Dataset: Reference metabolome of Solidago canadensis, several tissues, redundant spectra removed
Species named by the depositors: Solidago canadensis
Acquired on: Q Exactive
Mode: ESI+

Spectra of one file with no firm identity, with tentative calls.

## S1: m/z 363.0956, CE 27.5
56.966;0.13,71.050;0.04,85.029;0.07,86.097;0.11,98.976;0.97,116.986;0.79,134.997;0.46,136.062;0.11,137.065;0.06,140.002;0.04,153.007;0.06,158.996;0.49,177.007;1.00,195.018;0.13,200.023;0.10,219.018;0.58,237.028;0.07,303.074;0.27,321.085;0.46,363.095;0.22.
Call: Probably not a sample metabolite as such: calcium adduct ion, CaC13H23O9+. Confidence 0.58.

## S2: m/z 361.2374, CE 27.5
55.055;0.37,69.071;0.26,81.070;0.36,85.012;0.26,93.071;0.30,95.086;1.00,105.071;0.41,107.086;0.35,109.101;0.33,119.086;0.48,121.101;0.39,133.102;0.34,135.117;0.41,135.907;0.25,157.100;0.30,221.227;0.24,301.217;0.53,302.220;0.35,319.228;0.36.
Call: Likely formula C22H32O4 ([M+H]+, ion C22H33O4+). Likely class: Prenol lipids. Confidence 0.70.
Peaks:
- 55.055: C4H7+
- 69.071: C5H9+
- 81.070: C6H9+
- 93.071: C7H9+
- 95.086: C7H11+
- 105.071: C8H9+
- 107.086: C8H11+
- 109.101: C8H13+
- 119.086: C9H11+
- 121.101: C9H13+
- 133.102: C10H13+
- 135.117: C10H15+
- 221.227: C16H29+
- 301.217: C20H29O2+ (loss of C2H4O2)
- 319.228: C20H31O3+ (loss of C2H2O)

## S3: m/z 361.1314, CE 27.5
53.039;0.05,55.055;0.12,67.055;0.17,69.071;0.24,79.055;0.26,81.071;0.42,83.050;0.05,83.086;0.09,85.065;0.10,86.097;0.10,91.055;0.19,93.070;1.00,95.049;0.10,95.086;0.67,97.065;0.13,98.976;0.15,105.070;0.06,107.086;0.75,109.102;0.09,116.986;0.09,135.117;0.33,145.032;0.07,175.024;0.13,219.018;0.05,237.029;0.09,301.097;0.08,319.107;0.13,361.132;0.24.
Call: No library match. Tentative formulas, best first: C18H22N2O4P+ (score 0.50, explains 78%); C16H25O7S+ (score 0.35, explains 79%); C19H22ClN2O3+ (score 0.11, explains 78%). If right, neutral C18H21N2O4P, [M+H]+. If C18H22N2O4P+: main product ions: 135.117 C10H15+, 109.102 C8H13+, 107.086 C8H11+, 105.070 C8H9+, 97.065 C6H9O+, 95.086 C7H11+, 95.049 C6H7O+, 93.070 C7H9+, 91.055 C7H7+, 86.097 C5H12N+, 85.065 C5H9O+, 83.086 C6H11+, 83.050 C5H7O+, 81.071 C6H9+, 79.055 C6H7+, 69.071 C5H9+, 67.055 C5H7+, 55.055 C4H7+, 53.039 C4H5+.

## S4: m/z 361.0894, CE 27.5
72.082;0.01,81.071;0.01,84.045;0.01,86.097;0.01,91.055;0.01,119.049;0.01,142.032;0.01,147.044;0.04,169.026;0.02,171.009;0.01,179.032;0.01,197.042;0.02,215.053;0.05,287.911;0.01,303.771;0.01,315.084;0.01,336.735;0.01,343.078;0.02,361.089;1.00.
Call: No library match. No confident formula. Mass differences fit H2O to 343.078, CH2O2 to 315.084. Low-mass fragments fit 91.055 C7H7+, 86.097 C5H12N+, 84.045 C4H6NO+, 81.071 C6H9+, 72.082 C4H10N+. Often a marker: 86.097 (leucine or isoleucine immonium); isomers are possible.

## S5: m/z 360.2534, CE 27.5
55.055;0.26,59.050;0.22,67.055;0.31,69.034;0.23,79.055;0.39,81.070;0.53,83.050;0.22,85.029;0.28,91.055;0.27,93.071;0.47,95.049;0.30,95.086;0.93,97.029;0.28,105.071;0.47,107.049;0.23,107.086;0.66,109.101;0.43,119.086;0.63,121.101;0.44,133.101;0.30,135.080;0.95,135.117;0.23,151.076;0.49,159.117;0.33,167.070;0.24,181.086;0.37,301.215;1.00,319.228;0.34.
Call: Ion formula probably C22H34NO3+. Confidence 0.88.
Peaks:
- 55.055: C4H7+
- 59.050: C3H7O+
- 67.055: C5H7+
- 69.034: C4H5O+
- 79.055: C6H7+
- 81.070: C6H9+
- 83.050: C5H7O+
- 85.029: C4H5O2+
- 91.055: C7H7+
- 93.071: C7H9+
- 95.049: C6H7O+
- 95.086: C7H11+
- 97.029: C5H5O2+
- 105.071: C8H9+
- 107.049: C7H7O+
- 107.086: C8H11+
- 109.101: C8H13+
- 119.086: C9H11+
- 121.101: C9H13+
- 133.101: C10H13+
- 135.080: C9H11O+
- 135.117: C10H15+
- 151.076: C9H11O2+
- 159.117: C12H15+
- 181.086: C10H13O3+
- 319.228: C20H31O3+ (loss of C2H3N)

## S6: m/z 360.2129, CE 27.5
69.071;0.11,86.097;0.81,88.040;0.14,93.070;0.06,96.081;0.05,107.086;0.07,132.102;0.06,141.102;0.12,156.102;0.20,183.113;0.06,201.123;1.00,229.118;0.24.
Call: [M+H]+ of C16H29N3O6; a weak lead is Asp-Ile-Ile, CCC(C)C(NC(=O)C(NC(=O)C(N)CC(=O)O)C(C)CC)C(=O)O or something close to it. Confidence 0.51.
Peaks:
- 69.071: C5H9+
- 86.097: C5H12N+
- 88.040: C3H6NO2+
- 93.070: C7H9+
- 96.081: C6H10N+
- 107.086: C8H11+
- 132.102: C6H14NO2+
- 141.102: C7H13N2O+
- 156.102: C8H14NO2+
- 183.113: C9H15N2O2+
- 201.123: C9H17N2O3+
- 229.118: C10H17N2O4+

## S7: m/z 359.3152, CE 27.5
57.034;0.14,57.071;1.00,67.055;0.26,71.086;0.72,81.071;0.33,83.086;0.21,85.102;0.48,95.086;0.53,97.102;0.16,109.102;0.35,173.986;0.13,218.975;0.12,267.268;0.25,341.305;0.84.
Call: Probably MG 18:0, C21H42O4, as [M+H]+. Confidence 0.74.
Peaks:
- 57.034: C3H5O+
- 57.071: C4H9+
- 67.055: C5H7+
- 71.086: C5H11+
- 81.071: C6H9+
- 83.086: C6H11+
- 85.102: C6H13+
- 95.086: C7H11+
- 97.102: C7H13+
- 109.102: C8H13+
- 341.305: C21H41O3+ (loss of H2O)

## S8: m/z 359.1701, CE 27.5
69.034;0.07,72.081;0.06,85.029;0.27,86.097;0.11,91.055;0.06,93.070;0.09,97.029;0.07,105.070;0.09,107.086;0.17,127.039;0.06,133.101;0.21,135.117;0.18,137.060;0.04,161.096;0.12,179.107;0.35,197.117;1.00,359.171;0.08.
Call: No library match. No confident formula. Mass differences fit C6H10O5 to 197.117, C6H12O6 to 179.107. Low-mass fragments fit 135.117 C10H15+, 133.101 C10H13+, 127.039 C6H7O3+, 107.086 C8H11+, 105.070 C8H9+, 97.029 C5H5O2+, 93.070 C7H9+, 91.055 C7H7+, 86.097 C5H12N+, 85.029 C4H5O2+, 72.081 C4H10N+.
